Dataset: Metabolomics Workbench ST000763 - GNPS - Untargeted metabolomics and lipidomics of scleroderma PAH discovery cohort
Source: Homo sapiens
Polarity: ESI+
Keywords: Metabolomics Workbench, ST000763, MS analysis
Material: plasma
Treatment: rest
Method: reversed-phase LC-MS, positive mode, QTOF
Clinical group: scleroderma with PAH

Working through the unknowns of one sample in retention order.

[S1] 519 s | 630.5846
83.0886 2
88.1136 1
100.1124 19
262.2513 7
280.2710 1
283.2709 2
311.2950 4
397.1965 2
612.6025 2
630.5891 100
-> Ion formula probably C38H78NO5+. What was isolated is the M+2 isotope of that ion. (p = 0.73)

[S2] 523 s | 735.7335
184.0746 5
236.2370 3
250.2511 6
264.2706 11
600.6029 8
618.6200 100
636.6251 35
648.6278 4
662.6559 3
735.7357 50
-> Ranked ion formulas (unconfirmed): C47H95N2O3+ (score 0.28, explains 48%). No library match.

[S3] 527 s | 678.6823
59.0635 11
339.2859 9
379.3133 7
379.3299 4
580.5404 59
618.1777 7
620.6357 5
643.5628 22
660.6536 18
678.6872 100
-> Likely inorganic or metal-containing ion. (p = 0.80)

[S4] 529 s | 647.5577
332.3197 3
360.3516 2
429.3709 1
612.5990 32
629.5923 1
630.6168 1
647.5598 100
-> Ion formula probably C39H76NaO5+.

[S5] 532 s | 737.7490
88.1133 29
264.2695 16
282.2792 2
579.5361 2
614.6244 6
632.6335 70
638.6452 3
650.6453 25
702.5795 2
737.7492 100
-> By mass alone: 88.1133 C5H14N+. Ranked ion formulas (unconfirmed): C47H97N2O3+ (score 0.31, explains 54%). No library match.

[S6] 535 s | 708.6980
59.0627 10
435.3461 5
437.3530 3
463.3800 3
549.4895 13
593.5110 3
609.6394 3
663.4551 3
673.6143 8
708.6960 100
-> No formula scored well. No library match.

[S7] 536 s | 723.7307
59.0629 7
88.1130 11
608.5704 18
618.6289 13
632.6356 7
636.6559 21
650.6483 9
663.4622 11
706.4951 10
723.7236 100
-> By mass alone: 88.1130 C5H14N+. No formula scored well. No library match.

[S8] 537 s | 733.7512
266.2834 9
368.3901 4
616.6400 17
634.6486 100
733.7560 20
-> Ranked ion formulas (unconfirmed): C48H97N2O2+ (score 0.21, explains 95%). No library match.

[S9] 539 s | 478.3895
88.0766 11 C4H10NO+
88.1130 100 C5H14N+
478.3886 74 C29H52NO4+ precursor
-> Ion formula probably C29H52NO4+. (p = 0.74)

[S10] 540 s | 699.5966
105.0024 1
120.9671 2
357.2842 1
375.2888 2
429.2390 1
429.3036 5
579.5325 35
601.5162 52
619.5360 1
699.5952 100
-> Likely inorganic or metal-containing ion. (p = 0.80)

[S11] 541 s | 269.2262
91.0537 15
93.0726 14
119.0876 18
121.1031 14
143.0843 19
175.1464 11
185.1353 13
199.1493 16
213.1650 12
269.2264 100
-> Ion formula probably C20H29+.

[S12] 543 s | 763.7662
184.0728 2
264.2684 17 C18H34N+
282.2784 3
628.6411 8
646.6505 100 C43H84NO2+ (loss of C6H15NO)
664.6583 34 C43H86NO3+ (loss of C6H13N)
763.7643 26 C49H99N2O3+ precursor
-> Likely formula C49H95NO3 ([M+NH4]+, ion C49H99N2O3+). (p = 0.75)

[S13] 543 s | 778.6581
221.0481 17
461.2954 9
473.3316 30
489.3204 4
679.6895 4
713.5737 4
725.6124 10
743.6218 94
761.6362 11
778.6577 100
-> Losses from the precursor: NH3 to 761.6362, H2O + NH3 to 743.6218. No formula scored well. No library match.

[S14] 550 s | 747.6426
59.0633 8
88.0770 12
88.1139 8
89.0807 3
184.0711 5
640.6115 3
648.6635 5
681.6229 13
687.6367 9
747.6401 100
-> By mass alone: 88.0770 C4H10NO+. No formula scored well. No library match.

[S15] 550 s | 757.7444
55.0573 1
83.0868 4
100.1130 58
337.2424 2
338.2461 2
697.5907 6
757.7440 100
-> By mass alone: 100.1130 C6H14N+, 83.0868 C6H11+. Ranked ion formulas (unconfirmed): C46H97N2O5+ (score 0.08, explains 74%). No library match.

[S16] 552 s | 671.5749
147.1204 5
161.1381 6
203.1802 3 C15H23+
243.2133 4
273.2476 7
287.2817 3
303.2278 3
369.3527 57 C27H45+
636.5850 6
671.5817 100 C47H75O2+ precursor
-> Likely the lipid CE 20:5 (C47H74O2, [M+H]+). (p = 0.73)

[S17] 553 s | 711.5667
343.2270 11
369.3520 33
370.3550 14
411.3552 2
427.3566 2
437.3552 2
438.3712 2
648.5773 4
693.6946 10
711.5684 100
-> Likely the lipid CE 20:4;O (C47H76O3, [M+Na]+). Another ion of the same compound would help confirm this. (p = 0.84)

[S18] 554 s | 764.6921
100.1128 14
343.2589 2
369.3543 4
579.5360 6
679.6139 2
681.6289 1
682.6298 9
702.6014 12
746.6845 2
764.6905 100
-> Losses from the precursor: H2O to 746.6845. By mass alone: 100.1128 C6H14N+. No formula scored well. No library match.

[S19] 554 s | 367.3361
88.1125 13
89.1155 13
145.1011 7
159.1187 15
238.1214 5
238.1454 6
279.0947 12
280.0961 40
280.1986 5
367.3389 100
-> Ion formula probably C27H43+. A better scan would help confirm this.

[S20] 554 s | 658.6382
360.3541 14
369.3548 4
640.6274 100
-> Losses from the precursor: H2O to 640.6274. Ranked ion formulas (unconfirmed): C40H84NO5+ (score 0.64, explains 52%). The first would be C40H83NO5 as [M+H]+. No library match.

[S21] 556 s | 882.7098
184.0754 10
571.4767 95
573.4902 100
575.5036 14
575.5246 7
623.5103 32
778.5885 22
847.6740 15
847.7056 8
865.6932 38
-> Losses from the precursor: H2O + NH3 to 847.6740. No formula scored well. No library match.

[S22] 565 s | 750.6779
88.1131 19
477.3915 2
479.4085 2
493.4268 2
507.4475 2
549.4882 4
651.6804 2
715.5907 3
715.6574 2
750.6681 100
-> By mass alone: 88.1131 C5H14N+. No formula scored well. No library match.

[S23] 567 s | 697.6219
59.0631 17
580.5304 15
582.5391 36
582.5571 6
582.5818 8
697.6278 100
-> Likely inorganic or metal-containing ion. (p = 0.80)

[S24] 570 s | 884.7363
573.4874 48 C37H65O4+
575.5046 70 C37H67O4+
587.4705 2
611.4677 3 C39H63O5+
613.4812 1
625.5213 2
867.7087 18 C55H95O7+ (loss of NH3)
884.7357 100 C55H98NO7+ precursor
-> Ion formula probably C55H98NO7+.

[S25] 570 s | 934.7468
88.1140 1
100.1155 1
337.2703 2
339.2858 2
613.4849 3 C39H65O5+
623.5039 29 C41H67O4+
625.5176 16 C41H69O4+
874.5831 2
917.7294 11 C59H97O7+ (loss of NH3)
934.7540 100 C59H100NO7+ precursor
-> Ion formula probably C59H100NO7+.

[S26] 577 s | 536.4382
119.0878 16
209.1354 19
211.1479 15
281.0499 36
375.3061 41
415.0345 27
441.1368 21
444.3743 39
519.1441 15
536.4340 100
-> No formula scored well. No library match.

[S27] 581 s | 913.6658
88.0758 2
88.1132 5
600.5093 7 C39H68O4+•
601.5205 28 C39H69O4+
602.5204 51 C41H71K+•
614.4780 2
616.4980 2
896.7432 12
898.6990 1
913.6691 100 C57H94KO6+ precursor
-> Ion formula probably C57H94KO6+.

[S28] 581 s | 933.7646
59.0631 5
359.1461 1 C27H19O+
848.6766 10 C54H90NO6+ (loss of C5H11N)
873.6882 1 C56H91NO6+•
933.7638 100 C59H101N2O6+ precursor
-> Ion formula probably C59H101N2O6+. Another ion of the same compound would help confirm this. (p = 0.66)

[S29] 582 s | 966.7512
621.4857 20 C41H65O4+
645.4432 2 C41H59NO5+•
647.5138 2
671.4915 2
848.6831 3
897.6840 4 C58H91NO6+•
898.6902 2
949.7029 2
949.7404 2
966.7656 100 C63H100NO6+ precursor
-> Ion formula probably C63H100NO6+. Class: Glycerolipids. (p = 0.83)

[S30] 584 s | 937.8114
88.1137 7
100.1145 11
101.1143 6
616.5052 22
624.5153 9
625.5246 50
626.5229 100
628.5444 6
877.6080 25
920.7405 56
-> Ion formula probably C60H106NO6+. What was isolated is the M+1 isotope of that ion.

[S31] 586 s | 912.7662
88.1133 2
599.5032 3
601.5199 99 C39H69O4+
603.5358 25 C39H71O4+
613.4860 5 C39H65O5+
615.4985 3
895.7393 23 C57H99O7+ (loss of NH3)
912.7695 100 C57H102NO7+ precursor
-> Ion formula probably C57H102NO7+.

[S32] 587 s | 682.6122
147.1172 4
159.1218 4
259.2455 4
297.2390 4
367.3347 12 C27H43+
369.3520 100 C27H45+
385.3456 5 C27H45O+
665.4597 15
665.4832 6
682.6181 37 C45H80NO3+ precursor
-> [M+NH4]+ of CE 18:2;O, C45H76O3. A better scan would help confirm this. (p = 0.91)

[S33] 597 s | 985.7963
88.1133 26 C5H14N+
900.7130 92 C58H94NO6+ (loss of C5H11N)
903.7081 14 C61H93NO4+•
903.7557 31
925.6606 28
925.6934 41
925.7333 100 C61H97O6+ (loss of C2H8N2)
927.7230 63 C59H95N2O6+ (loss of C4H10)
927.7474 14 C61H99O6+ (loss of C2H6N2)
941.7301 13 C60H97N2O6+ (loss of C3H8)
-> Ion formula probably C63H105N2O6+. Another ion of the same compound would help confirm this. (p = 0.55)

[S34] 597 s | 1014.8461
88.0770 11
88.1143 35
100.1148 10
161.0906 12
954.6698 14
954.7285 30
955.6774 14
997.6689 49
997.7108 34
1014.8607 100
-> Ion formula probably C66H112NO6+. A better scan would help confirm this.
